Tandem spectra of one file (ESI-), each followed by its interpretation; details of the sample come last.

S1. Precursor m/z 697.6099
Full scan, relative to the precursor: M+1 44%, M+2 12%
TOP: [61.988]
Best ion formula, uncertain: C41H81N2O6-. This ion alone may not settle the call. Retention time: 1352 s. CE 30.

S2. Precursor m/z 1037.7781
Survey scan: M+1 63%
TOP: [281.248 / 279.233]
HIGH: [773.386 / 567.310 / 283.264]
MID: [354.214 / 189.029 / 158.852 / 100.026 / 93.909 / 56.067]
Best ion formula, uncertain: C60H110O11P-. This scan alone may not settle the call. Retention time: 1353 s. CE 30.
Structure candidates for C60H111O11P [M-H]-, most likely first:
- CCCCCCCCC=CCCCCCCCC(=O)OCC(O)COP(=O)(O)OCC(COC(=O)CCCCCCCC=CCCCCCCCC)OC(=O)CCCCCCCC=CCCCCCCCC: 27%
- none of these: 73%
Peak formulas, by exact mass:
- 283.264 C18H35O2-
- 281.248 C18H33O2-
- 279.233 C18H31O2-

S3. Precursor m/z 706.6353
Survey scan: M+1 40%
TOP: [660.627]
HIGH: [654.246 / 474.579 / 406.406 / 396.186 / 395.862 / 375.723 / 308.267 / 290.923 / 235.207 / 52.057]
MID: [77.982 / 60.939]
Ion formula C44H84NO5-; adduct and structure open. Retention time: 1354 s. CE 30.

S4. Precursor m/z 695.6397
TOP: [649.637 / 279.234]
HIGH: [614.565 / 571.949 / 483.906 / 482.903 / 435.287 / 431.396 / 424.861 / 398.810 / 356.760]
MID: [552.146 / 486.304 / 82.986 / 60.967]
Ion formula C43H84NO5-; adduct and structure open. What was isolated is the M+1 isotope of that ion. The spectrum may be mixed. Retention time: 1357 s. CE 30.

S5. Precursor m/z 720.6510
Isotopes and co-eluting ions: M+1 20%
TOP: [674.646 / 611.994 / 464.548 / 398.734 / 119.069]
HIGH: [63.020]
Best ion formula, uncertain: C45H86NO5-. Some main peaks are unassigned, so the spectrum may be mixed. Retention time: 1361 s. CE 30.

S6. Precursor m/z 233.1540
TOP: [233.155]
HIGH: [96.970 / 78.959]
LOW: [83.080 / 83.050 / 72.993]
No annotation. Retention time: 1362 s. CE 30.

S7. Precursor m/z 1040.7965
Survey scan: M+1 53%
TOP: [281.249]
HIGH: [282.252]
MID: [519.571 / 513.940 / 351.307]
Best ion formula, uncertain: C60H112O11P-. What was isolated is the M+1 isotope of that ion. Retention time: 1363 s. CE 30.

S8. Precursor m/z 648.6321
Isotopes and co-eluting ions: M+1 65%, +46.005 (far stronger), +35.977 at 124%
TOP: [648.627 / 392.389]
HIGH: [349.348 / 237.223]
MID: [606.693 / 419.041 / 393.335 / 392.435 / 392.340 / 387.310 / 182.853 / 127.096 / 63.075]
A weak lead: Cer 42:1;O2, C42H83NO3, [M-H]-. This scan alone may not settle the call. Retention time: 1364 s. CE 30.
Peak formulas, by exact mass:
- 648.627 C42H82NO3- (precursor)
- 392.389 C26H50NO-
- 349.348 C24H45O-
- 237.223 C16H29O-

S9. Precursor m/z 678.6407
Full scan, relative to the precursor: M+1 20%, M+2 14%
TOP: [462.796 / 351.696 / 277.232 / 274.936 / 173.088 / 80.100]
Best ion formula, uncertain: C43H84NO4-. This ion alone may not settle the call. Some main peaks are unassigned, so the spectrum may be mixed. Retention time: 1364 s. CE 30.

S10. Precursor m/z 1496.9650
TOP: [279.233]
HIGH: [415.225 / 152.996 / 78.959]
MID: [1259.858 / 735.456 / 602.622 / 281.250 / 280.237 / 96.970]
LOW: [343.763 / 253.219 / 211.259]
Probably CL 76:12, C85H142O17P2, as [M-H]-. What was isolated is the M+1 isotope of that ion. Retention time: 1366 s. CE 30.

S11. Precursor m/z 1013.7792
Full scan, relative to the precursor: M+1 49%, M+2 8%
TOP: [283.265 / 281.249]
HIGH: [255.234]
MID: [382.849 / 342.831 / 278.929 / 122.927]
C58H110O11P-; most likely C58H111O11P as [M-H]-. No structure assigned. Retention time: 1366 s. CE 30.
Structure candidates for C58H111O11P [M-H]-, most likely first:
- CCCCCCCCC=CCCCCCCCC(=O)OC(COC(=O)CCCCCCCCCCCCCCC)COP(=O)(O)OCC(CO)OC(=O)CCCCCCCCCCCCCCCCC: 18%
- CCCCCCCCC=CCCCCCCCC(=O)OC(COC(=O)CCCCCCCCCCCCCCCCC)COP(=O)(O)OCC(CO)OC(=O)CCCCCCCCCCCCCCC: 17%
- none of these: 65%
Peak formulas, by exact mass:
- 283.265 C18H35O2-
- 281.249 C18H33O2-
- 255.234 C16H31O2-

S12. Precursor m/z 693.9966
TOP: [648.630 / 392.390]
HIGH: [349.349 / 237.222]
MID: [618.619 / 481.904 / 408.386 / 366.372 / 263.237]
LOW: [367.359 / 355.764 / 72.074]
Reads as inorganic or metal-containing ion. This scan alone may not settle the call. The spectrum may be mixed. Retention time: 1367 s. CE 30.

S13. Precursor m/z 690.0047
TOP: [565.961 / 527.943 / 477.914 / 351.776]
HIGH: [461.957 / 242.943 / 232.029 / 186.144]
Reads as inorganic or metal-containing ion. Retention time: 1371 s. CE 30.

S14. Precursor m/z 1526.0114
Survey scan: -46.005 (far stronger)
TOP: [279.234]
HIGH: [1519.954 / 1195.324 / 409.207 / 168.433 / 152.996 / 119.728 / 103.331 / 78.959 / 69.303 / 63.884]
Best ion formula, uncertain: C87H147O17P2-. Retention time: 1383 s. CE 30.
Peak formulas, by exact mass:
- 279.234 C18H31O2-
- 152.996 C3H6O5P-
- 78.959 O3P-

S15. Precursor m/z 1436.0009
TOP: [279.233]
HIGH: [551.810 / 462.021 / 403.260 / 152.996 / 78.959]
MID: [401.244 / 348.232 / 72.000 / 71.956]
Best ion formula, uncertain: C81H145O16P2-. Retention time: 1390 s. CE 30.
Peak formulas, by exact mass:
- 279.233 C18H31O2-
- 152.996 C3H6O5P-
- 78.959 O3P-

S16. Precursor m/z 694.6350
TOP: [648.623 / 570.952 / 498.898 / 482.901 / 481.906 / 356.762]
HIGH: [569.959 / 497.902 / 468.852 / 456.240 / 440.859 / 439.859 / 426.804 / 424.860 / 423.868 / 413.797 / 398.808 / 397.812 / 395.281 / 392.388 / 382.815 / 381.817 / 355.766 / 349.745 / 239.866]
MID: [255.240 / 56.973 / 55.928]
Ion formula C43H84NO5-; adduct and structure open. Some main peaks are unassigned, so the spectrum may be mixed. The spectrum may be mixed. Retention time: 1390 s. CE 30.

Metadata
Acquired on: Thermo Q Exactive Orbitrap
Run details: run type: pooled QC; method: negative mode; sample source: Heart; chromatography: Reversed phase; Imtakt Cadenza CD-C18 (150 x 2.1mm, 3um); material: Heart
Data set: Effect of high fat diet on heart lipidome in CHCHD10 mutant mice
